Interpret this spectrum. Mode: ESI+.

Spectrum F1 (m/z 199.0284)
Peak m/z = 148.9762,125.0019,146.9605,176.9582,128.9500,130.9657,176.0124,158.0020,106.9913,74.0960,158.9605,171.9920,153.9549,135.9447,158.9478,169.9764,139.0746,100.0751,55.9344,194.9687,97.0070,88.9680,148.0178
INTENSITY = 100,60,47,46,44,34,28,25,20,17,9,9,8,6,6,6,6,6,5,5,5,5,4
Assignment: Neutral losses: C5H8 to 130.9657. No formula scored well. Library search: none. Retention 883 s.

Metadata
Listed for the study as a whole: environmental samples, Synechococcus
MS platform: Q Exactive Plus
Preparation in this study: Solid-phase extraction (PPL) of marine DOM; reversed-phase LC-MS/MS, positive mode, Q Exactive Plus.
Sample: material: marine dissolved organic matter mixed with algal extract; method: positive mode MS2, Q Exactive Plus
Dataset: DOM Inter-Laboratory-LCMS-2021-Lab030
Keywords: DOM, Interlab study
Accession: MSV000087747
